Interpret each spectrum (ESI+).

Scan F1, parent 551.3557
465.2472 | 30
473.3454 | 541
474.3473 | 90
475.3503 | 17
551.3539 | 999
Tentative composition C29H52NaO8+. RT = 494 s

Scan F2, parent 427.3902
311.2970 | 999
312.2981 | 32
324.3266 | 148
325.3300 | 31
Tentatively carboxymethyl-dimethyl-[3-(octadecanoylamino)propyl]azanium, CCCCCCCCCCCCCCCCCC(=O)NCCC[N+](C)(C)CC(=O)[O-] or a related isomer (C25H50N2O3, [M+H]+). RT = 497 s.
Fragment ions: 311.2970 C20H39O2+; 324.3266 C21H42NO+
Structure candidates for C25H50N2O3 [M+H]+, most likely first: carboxymethyl-dimethyl-[3-(octadecanoylamino)propyl]azanium, CCCCCCCCCCCCCCCCCC(=O)NCCC[N+](C)(C)CC(=O)[O-] 0.52; not listed 0.48

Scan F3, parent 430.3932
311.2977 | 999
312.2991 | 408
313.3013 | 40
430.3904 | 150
Tentatively bis(2-hydroxyethyl)-methyl-(2-octadecanoyloxyethyl)azanium, CCCCCCCCCCCCCCCCCC(=O)OCC[N+](C)(CCO)CCO or a related isomer (C25H52NO4, [M]+). RT = 498 s.
Fragment ions: 311.2977 C20H39O2+; 430.3904 C25H52NO4+ (precursor)
Structure candidates, most likely first: bis(2-hydroxyethyl)-methyl-(2-octadecanoyloxyethyl)azanium, CCCCCCCCCCCCCCCCCC(=O)OCC[N+](C)(CCO)CCO as [M]+ 0.62; 2-(2-prop-2-enoxyethoxy)ethyl octadecanoate, C=CCOCCOCCOC(=O)CCCCCCCCCCCCCCCCC as [M+NH4]+ 0.04; 2-[2-[2-(methylamino)ethoxy]ethoxy]ethyl octadecanoate, CCCCCCCCCCCCCCCCCC(=O)OCCOCCOCCNC as [M+H]+ 0.03; not listed 0.31

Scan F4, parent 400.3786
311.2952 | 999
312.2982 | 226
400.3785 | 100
Tentatively 2-hydroxyethyl-dimethyl-(2-octadecanoyloxyethyl)azanium, CCCCCCCCCCCCCCCCCC(=O)OCC[N+](C)(C)CCO or a related isomer (C24H50NO3, [M]+). RT = 508 s.
Fragment ions: 311.2952 C20H39O2+; 400.3785 C24H50NO3+ (precursor)
Structure candidates for C24H50NO3 [M]+, most likely first: 2-hydroxyethyl-dimethyl-(2-octadecanoyloxyethyl)azanium, CCCCCCCCCCCCCCCCCC(=O)OCC[N+](C)(C)CCO 0.59; not listed 0.41

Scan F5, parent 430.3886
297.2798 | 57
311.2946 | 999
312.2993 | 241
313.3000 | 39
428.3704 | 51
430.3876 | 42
Tentatively bis(2-hydroxyethyl)-methyl-(2-octadecanoyloxyethyl)azanium, CCCCCCCCCCCCCCCCCC(=O)OCC[N+](C)(CCO)CCO or a related isomer (C25H52NO4, [M]+). RT = 508 s.
Fragment ions: 297.2798 C19H37O2+; 311.2946 C20H39O2+; 430.3876 C25H52NO4+ (precursor)
Structure candidates, most likely first: bis(2-hydroxyethyl)-methyl-(2-octadecanoyloxyethyl)azanium, CCCCCCCCCCCCCCCCCC(=O)OCC[N+](C)(CCO)CCO as [M]+ 0.62; 2-(2-prop-2-enoxyethoxy)ethyl octadecanoate, C=CCOCCOCCOC(=O)CCCCCCCCCCCCCCCCC as [M+NH4]+ 0.04; 2-[2-[2-(methylamino)ethoxy]ethoxy]ethyl octadecanoate, CCCCCCCCCCCCCCCCCC(=O)OCCOCCOCCNC as [M+H]+ 0.03; not listed 0.31

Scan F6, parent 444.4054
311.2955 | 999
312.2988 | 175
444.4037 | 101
Tentative composition C26H54NO4+. RT = 524 s.
Fragment ions: 311.2955 C20H39O2+; 444.4037 C26H54NO4+ (precursor)
Structure candidates for C26H54NO4 [M]+, most likely first: CCCCCCCCCCCCCCCCCC(=O)OCC[N+](C)(C)CCOCCO (in silico) 0.11; not listed 0.89

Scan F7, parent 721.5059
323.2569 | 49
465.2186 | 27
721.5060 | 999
Likely formula C36H74O12 ([M+Na]+, ion C36H74NaO12+). Another ion of the same compound would help confirm this. RT = 556 s

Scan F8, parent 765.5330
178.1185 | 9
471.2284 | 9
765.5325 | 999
Tentative composition C38H78NaO13+. Another ion of the same compound would help confirm this. RT = 556 s

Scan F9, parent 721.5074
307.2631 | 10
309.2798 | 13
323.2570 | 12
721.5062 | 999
Likely formula C36H74O12 ([M+Na]+, ion C36H74NaO12+). Another ion of the same compound would help confirm this. RT = 557 s

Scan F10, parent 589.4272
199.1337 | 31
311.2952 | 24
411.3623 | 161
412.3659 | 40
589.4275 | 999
Tentative composition C32H61O9+. This scan alone may not settle the call. RT = 560 s.
Fragment ions: 199.1337 C11H19O3+; 311.2952 C20H39O2+; 411.3623 C29H47O+; 589.4275 C32H61O9+ (precursor)
Structure candidates for C32H60O9 [M+H]+, most likely first: C=C(C)C(=O)OCCOCCOCCOCCOCCOCCOC(=O)CCCCCCCCCCCCCCC 0.15; not listed 0.85

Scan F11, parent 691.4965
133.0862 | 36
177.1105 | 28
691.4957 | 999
Likely formula C35H72O11 ([M+Na]+, ion C35H72NaO11+). Another ion of the same compound would help confirm this. RT = 584 s.
Fragment ions: 133.0862 C6H13O3+; 177.1105 C8H17O4+; 691.4957 C35H72NaO11+ (precursor)

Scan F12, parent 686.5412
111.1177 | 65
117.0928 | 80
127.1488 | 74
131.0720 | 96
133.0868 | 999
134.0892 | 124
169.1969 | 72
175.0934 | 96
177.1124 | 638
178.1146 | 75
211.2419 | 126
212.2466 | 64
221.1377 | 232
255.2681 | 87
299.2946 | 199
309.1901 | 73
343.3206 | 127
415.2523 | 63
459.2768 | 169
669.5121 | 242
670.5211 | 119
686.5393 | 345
Likely formula C35H72O11 ([M+NH4]+, ion C35H76NO11+). RT = 588 s.
Fragment ions: 111.1177 C8H15+; 117.0928 C6H13O2+; 127.1488 C9H19+; 131.0720 C6H11O3+; 133.0868 C6H13O3+; 169.1969 C12H25+; 177.1124 C8H17O4+; 211.2419 C15H31+; 221.1377 C10H21O5+; 255.2681 C17H35O+; 299.2946 C19H39O2+; 309.1901 C14H29O7+; 343.3206 C21H43O3+; 415.2523 C18H39O10+; 459.2768 C20H43O11+; 669.5121 C35H73O11+; 686.5393 C35H76NO11+ (precursor)
Structure candidates for C35H72O11 [M+NH4]+, most likely first: CCCCCCCCCCCCCCCOCCOCCOCCOCCOCCOCCOCCOCCOCCOCCO 0.52; not listed 0.48

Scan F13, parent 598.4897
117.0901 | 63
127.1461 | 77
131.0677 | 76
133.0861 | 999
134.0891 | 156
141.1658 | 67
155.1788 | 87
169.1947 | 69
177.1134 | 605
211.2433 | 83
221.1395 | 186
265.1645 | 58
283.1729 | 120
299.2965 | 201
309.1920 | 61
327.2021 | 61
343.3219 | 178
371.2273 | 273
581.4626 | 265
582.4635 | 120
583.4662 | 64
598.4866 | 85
Tentatively CCCCCCCCCCCCCCCOCCOCCOCCOCCOCCOCCOCCOCCO or a related isomer (C31H64O9, [M+NH4]+). RT = 592 s.
Fragment ions: 117.0901 C6H13O2+; 127.1461 C9H19+; 155.1788 C11H23+; 169.1947 C12H25+; 211.2433 C15H31+; 265.1645 C12H25O6+; 283.1729 C12H27O7+; 299.2965 C19H39O2+; 309.1920 C14H29O7+; 327.2021 C14H31O8+; 371.2273 C16H35O9+; 581.4626 C31H65O9+; 598.4866 C31H68NO9+ (precursor)
Structure candidates for C31H64O9 [M+NH4]+, most likely first: CCCCCCCCCCCCCCCOCCOCCOCCOCCOCCOCCOCCOCCO 0.41; not listed 0.59

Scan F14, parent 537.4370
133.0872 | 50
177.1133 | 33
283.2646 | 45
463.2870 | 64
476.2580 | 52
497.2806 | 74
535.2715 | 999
Tentative composition C29H61O8+. This scan alone may not settle the call. Some main peaks are unassigned, so the spectrum may be mixed. RT = 596 s

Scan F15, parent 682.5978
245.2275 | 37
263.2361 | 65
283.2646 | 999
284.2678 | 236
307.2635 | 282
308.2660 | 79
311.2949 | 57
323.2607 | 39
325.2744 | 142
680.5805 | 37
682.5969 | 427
Tentative composition C41H80NO6+. RT = 622 s.
Fragment ions: 263.2361 C18H31O+; 283.2646 C18H35O2+; 307.2635 C20H35O2+; 311.2949 C20H39O2+; 325.2744 C20H37O3+; 682.5969 C41H80NO6+ (precursor)

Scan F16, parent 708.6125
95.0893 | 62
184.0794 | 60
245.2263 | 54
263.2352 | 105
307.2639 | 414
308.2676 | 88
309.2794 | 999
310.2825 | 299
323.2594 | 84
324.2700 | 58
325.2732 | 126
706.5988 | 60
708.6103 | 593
Tentative composition C43H82NO6+. RT = 627 s.
Fragment ions: 184.0794 C5H14NO6+; 245.2263 C18H29+; 263.2352 C18H31O+; 307.2639 C20H35O2+; 309.2794 C20H37O2+; 323.2594 C20H35O3+; 324.2700 C23H34N+; 325.2732 C20H37O3+; 708.6103 C43H82NO6+ (precursor)

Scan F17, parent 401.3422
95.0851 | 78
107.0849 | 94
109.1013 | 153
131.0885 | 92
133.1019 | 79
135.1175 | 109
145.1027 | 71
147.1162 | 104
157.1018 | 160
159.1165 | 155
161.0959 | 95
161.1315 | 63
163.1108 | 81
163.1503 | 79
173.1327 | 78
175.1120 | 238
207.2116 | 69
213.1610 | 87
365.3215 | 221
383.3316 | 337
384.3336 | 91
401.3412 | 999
Likely formula C27H44O2 ([M+H]+, ion C27H45O2+). This scan alone may not settle the call. RT = 640 s.
Fragment ions: 95.0851 C7H11+; 107.0849 C8H11+; 109.1013 C8H13+; 133.1019 C10H13+; 135.1175 C10H15+; 145.1027 C11H13+; 147.1162 C11H15+; 157.1018 C12H13+; 159.1165 C12H15+; 161.0959 C11H13O+; 161.1315 C12H17+; 163.1108 C11H15O+; 173.1327 C13H17+; 175.1120 C12H15O+; 207.2116 C15H27+; 365.3215 C27H41+; 383.3316 C27H43O+; 401.3412 C27H45O2+ (precursor)
Structure candidates for C27H44O2 [M+H]+, most likely first: 7-Oxocholesterol, CC(C)CCCC(C)C1CCC2C3C(=O)C=C4CC(O)CCC4(C)C3CCC12C 0.38; Cholesta-5,7-diene-1,3-diol, CC(C)CCCC(C)C1CCC2C3=CC=C4CC(O)CC(O)C4(C)C3CCC21C 0.10; CC(C)CCCC(C)C1CCC2C3C(C=O)=C4CC(O)CCC4(C)C3CCC12C 0.05; alfacalcidol, C=C1C(=CC=C2CCCC3(C)C2CCC3C(C)CCCC(C)C)CC(O)CC1O 0.04; not listed 0.43

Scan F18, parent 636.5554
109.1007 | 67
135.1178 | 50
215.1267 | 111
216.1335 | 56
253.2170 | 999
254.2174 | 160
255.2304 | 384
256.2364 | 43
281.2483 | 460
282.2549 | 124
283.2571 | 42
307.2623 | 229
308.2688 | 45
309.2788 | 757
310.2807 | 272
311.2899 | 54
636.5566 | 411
Tentative composition C39H74NO5+. RT = 645 s.
Fragment ions: 109.1007 C8H13+; 135.1178 C10H15+; 215.1267 C11H19O4+; 253.2170 C16H29O2+; 255.2304 C16H31O2+; 281.2483 C18H33O2+; 307.2623 C20H35O2+; 309.2788 C20H37O2+; 636.5566 C39H74NO5+ (precursor)

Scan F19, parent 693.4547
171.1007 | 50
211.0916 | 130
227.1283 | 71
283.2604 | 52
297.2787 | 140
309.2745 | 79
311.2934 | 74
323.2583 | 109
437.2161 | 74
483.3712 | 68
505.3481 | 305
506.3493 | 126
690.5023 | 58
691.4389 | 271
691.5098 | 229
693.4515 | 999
Tentative composition C37H66NaO10+. RT = 647 s.
Fragment ions: 211.0916 C9H16NaO4+; 227.1283 C12H19O4+; 283.2604 C18H35O2+; 297.2787 C19H37O2+; 309.2745 C18H38NaO2+; 311.2934 C20H39O2+; 437.2161 C21H34NaO8+; 483.3712 C28H51O6+; 693.4515 C37H66NaO10+ (precursor)

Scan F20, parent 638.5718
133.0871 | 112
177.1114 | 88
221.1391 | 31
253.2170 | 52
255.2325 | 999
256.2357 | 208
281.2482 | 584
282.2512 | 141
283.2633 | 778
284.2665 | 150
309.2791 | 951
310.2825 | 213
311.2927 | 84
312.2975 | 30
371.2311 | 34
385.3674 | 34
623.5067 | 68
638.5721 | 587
Likely formula C39H76NO5 ([M]+, ion C39H76NO5+). RT = 671 s.
Fragment ions: 253.2170 C16H29O2+; 255.2325 C16H31O2+; 281.2482 C18H33O2+; 283.2633 C18H35O2+; 309.2791 C20H37O2+; 311.2927 C20H39O2+; 638.5721 C39H76NO5+ (precursor)
Structure candidates for C39H76NO5 [M]+, most likely first: CCCCCCCCC=CCCCCCCCC(=O)OCC[N+](C)(CCO)CCOC(=O)CCCCCCCCCCCCC (in silico) 0.15; not listed 0.85

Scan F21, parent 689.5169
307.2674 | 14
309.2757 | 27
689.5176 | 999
Tentatively CCCCCCC=CCCCCCCCC(=O)OC(COC(=O)CCCCCCCCCCCCCCC)COP(=O)(O)OCCC or a related isomer (C38H73O8P, [M+H]+). This scan alone may not settle the call. RT = 671 s.
Fragment ions: 309.2757 C20H37O2+; 689.5176 C38H74O8P+ (precursor)
Structure candidates for C38H73O8P [M+H]+, most likely first: CCCCCCC=CCCCCCCCC(=O)OC(COC(=O)CCCCCCCCCCCCCCC)COP(=O)(O)OCCC 0.52; not listed 0.48

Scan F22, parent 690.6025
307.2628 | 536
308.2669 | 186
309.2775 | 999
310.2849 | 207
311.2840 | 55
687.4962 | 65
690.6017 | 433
Likely formula C43H80NO5 ([M]+, ion C43H80NO5+). RT = 687 s.
Fragment ions: 307.2628 C20H35O2+; 309.2775 C20H37O2+; 690.6017 C43H80NO5+ (precursor)
Structure candidates for C43H80NO5 [M]+, most likely first: CCCCCC=CCC=CCCCCCCCC(=O)OCC[N+](C)(CCO)CCOC(=O)CCCCCCCC=CCCCCCCCC 0.34; not listed 0.66

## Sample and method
Species named by the depositors: Homo sapiens
Instrument: maXis
Material: child mattress dust
Health: no asthma
Project: Mattress Dust
Accession: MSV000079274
